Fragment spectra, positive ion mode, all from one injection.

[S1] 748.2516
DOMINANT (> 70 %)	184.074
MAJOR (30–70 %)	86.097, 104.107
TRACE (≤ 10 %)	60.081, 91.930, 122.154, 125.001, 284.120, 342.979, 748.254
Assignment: Fragments with one fitting formula: 104.107 C5H14NO+, 86.097 C5H12N+. Observed at 2.6 min.

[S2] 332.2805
DOMINANT (> 70 %)	256.264 [C16H34NO+ (loss of C2H4O3)], 332.280 [C18H38NO4+ precursor]
MAJOR (30–70 %)	88.076 [C4H10NO+]
MINOR (10–30 %)	102.092 [C5H12NO+], 103.039 [C4H7O3+]
TRACE (≤ 10 %)	57.071, 70.066 [C4H8N+], 257.268, 270.242 [C16H32NO2+ (loss of C2H6O2)], 270.278
Assignment: Ion formula probably C18H38NO4+. Observed at 2.7 min.

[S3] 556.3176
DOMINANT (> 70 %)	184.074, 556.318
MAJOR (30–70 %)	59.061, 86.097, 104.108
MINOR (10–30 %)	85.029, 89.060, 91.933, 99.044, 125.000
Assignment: Fragments with one fitting formula: 104.108 C5H14NO+, 89.060 C4H9O2+, 86.097 C5H12N+, 85.029 C4H5O2+, 59.061 C2H7N2+. Observed at 2.7 min.

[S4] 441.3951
DOMINANT (> 70 %)	59.061
MAJOR (30–70 %)	71.086 [C5H11+], 111.044 [C6H7O2+], 129.055 [C6H9O3+]
MINOR (10–30 %)	57.071 [C4H9+], 85.029 [C4H5O2+], 91.933, 101.060 [C5H9O2+], 119.086 [C9H11+], 147.065 [C6H11O4+]
Assignment: Ion C27H53O4+, likely [M+H]+ of C27H52O4; structure open. Observed at 2.7 min.
Ranked candidates for C27H52O4 [M+H]+: CCCCCCCCCCCCCOC(=O)CCCCC(=O)OCCCCCCCC (in silico), p=14%; something else, p=86%

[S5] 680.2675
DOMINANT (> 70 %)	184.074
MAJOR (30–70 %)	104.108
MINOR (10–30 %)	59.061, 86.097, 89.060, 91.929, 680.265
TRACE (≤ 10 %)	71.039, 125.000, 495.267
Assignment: Fragments with one fitting formula: 104.108 C5H14NO+, 89.060 C4H9O2+, 86.097 C5H12N+, 59.061 C2H7N2+. Observed at 2.7 min.

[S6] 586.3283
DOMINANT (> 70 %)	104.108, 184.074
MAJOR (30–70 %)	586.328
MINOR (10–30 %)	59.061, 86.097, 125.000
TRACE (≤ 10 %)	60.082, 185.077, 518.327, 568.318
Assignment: Fragments with one fitting formula: 104.108 C5H14NO+, 86.097 C5H12N+, 60.082 C3H10N+, 59.061 C2H7N2+. Observed at 2.7 min.

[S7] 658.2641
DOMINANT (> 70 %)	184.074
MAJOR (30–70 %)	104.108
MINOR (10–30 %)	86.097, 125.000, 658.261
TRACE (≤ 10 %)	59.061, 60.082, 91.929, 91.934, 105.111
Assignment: Fragments with one fitting formula: 104.108 C5H14NO+, 86.097 C5H12N+. Observed at 2.7 min.

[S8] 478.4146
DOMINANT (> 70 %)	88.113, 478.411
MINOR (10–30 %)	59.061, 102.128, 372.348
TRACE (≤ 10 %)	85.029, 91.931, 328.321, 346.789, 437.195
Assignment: Fragments with one fitting formula: 102.128 C6H16N+, 88.113 C5H14N+, 85.029 C4H5O2+, 59.061 C2H7N2+. Observed at 2.7 min.

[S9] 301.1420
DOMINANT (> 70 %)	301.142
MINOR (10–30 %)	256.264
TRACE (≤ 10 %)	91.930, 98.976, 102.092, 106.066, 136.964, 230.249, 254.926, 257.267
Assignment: Fragments with one fitting formula: 106.066 C7H8N+. Observed at 2.7 min.

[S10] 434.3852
DOMINANT (> 70 %)	434.384 [C24H52NO5+ precursor]
MAJOR (30–70 %)	328.321 [C20H42NO2+]
MINOR (10–30 %)	119.086 [C9H11+], 120.089, 372.348 [C22H46NO3+ (loss of C2H6O2)]
TRACE (≤ 10 %)	59.061, 70.066 [C4H8N+], 91.933, 135.081 [C9H11O+], 146.118 [C7H16NO2+]
Assignment: Ion formula probably C24H52NO5+. Observed at 2.8 min.
Ranked candidates for C24H51NO5 [M+H]+: CCCCCCCCCCCCCCN(CCOCCO)CCOCCOCCO (in silico), p=22%; something else, p=78%

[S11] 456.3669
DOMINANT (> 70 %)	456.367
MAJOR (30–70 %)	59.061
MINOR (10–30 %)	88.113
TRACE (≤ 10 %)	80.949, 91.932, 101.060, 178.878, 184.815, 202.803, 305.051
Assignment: Fragments with one fitting formula: 88.113 C5H14N+, 59.061 C2H7N2+. Observed at 2.8 min.

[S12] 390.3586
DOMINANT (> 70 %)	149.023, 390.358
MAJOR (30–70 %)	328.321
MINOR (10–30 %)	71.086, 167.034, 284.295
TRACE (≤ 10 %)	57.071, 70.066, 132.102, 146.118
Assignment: Ion formula C22H48NO4+; adduct and structure open. Observed at 2.8 min.

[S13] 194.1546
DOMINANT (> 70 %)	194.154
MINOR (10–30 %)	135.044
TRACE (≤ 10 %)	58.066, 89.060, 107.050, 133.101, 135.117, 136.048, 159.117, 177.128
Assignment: Ion C12H20NO+, likely [M+H]+ of C12H19NO; structure open. Observed at 2.8 min.

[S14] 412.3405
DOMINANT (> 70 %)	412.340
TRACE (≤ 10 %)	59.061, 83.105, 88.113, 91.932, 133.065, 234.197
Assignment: Ion formula C22H47NNaO4+; adduct and structure open. This ion alone may not settle the call. Observed at 2.8 min.

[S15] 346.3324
DOMINANT (> 70 %)	346.331 [C20H44NO3+ precursor]
MAJOR (30–70 %)	284.295 [C18H38NO+ (loss of C2H6O2)]
MINOR (10–30 %)	88.076 [C4H10NO+]
TRACE (≤ 10 %)	57.071 [C4H9+], 59.061, 70.066 [C4H8N+], 71.086 [C5H11+], 102.092 [C5H12NO+], 285.299, 328.322 [C20H42NO2+ (loss of H2O)]
Assignment: Tentatively 2-[2-(2-hydroxyethoxy)ethyl-tetradecylamino]ethanol, CCCCCCCCCCCCCCN(CCO)CCOCCO or a related isomer (C20H43NO3, [M+H]+). Observed at 2.8 min.
Ranked candidates for C20H43NO3 [M+H]+: 2-[2-(2-hydroxyethoxy)ethyl-tetradecylamino]ethanol, CCCCCCCCCCCCCCN(CCO)CCOCCO, p=54%; something else, p=46%

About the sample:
Species: Homo sapiens
Instrument: Q-Exactive
Preparation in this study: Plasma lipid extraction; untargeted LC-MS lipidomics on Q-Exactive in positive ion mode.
Method: positive mode LC-MS, Q-Exactive
Material: plasma
Clinical group: early-stage lung cancer
Title: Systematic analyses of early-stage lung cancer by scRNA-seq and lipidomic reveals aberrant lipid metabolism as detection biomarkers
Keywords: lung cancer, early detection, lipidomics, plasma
